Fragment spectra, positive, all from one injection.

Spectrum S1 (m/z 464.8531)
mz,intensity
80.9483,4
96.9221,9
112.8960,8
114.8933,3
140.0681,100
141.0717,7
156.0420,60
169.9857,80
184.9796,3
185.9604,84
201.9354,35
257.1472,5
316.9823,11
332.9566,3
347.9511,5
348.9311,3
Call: Reads as inorganic or metal-containing ion. Retention time: 0.7 min.

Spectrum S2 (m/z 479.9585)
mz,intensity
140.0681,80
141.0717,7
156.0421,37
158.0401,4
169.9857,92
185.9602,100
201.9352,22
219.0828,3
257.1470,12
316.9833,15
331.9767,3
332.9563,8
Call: Reads as inorganic or metal-containing ion. Retention time: 0.8 min.

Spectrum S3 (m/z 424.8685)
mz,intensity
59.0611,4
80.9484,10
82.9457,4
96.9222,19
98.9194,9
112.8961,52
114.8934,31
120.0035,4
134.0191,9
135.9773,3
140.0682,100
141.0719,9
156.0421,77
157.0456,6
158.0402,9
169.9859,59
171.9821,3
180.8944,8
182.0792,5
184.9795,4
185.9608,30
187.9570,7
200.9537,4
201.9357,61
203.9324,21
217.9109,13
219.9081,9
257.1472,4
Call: Reads as inorganic or metal-containing ion. Retention time: 0.6 min.

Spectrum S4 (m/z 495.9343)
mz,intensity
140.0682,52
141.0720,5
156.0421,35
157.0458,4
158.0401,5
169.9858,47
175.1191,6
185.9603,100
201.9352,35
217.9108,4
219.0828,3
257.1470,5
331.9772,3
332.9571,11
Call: Reads as inorganic or metal-containing ion. Retention time: 0.8 min.

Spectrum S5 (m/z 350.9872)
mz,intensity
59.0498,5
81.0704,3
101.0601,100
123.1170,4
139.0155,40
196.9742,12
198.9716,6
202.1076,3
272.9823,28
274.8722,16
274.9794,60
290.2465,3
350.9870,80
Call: Ion formula C9H18Cl3NaO4P+; adduct and structure open. The selected precursor is its M+2 isotope peak. Retention time: 0.5 min.

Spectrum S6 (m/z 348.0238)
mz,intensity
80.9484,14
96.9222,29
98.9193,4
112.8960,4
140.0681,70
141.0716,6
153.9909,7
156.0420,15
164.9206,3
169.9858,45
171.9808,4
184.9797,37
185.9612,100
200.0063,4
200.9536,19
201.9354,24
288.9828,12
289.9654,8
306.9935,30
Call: Reads as inorganic or metal-containing ion. Retention time: 0.6 min.

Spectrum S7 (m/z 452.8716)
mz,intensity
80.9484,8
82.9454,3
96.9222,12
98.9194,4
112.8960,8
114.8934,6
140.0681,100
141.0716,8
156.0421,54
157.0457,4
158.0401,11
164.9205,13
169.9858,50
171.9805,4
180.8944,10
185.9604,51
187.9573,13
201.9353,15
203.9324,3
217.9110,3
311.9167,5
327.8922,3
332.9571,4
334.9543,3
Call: Reads as inorganic or metal-containing ion. Retention time: 0.7 min.

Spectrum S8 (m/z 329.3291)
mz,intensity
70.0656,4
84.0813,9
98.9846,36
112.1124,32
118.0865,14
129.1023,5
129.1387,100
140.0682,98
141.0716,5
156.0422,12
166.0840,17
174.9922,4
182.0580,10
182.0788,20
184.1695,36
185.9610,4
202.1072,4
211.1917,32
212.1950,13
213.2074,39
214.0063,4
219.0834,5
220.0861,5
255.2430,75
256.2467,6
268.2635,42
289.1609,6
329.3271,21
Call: By mass alone: 129.1387 C7H17N2+, 118.0865 C5H12NO2+, 112.1124 C7H14N+, 84.0813 C5H10N+. Retention time: 0.8 min.

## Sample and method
Sample origin: Bathymodiolus gladius
MS platform: Q Exactive
Study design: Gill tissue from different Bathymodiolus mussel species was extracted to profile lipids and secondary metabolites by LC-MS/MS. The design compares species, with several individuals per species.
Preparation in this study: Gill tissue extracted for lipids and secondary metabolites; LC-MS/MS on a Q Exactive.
Material: gill tissue
Study: Bathymodiolus comp
Keywords: metabolomics
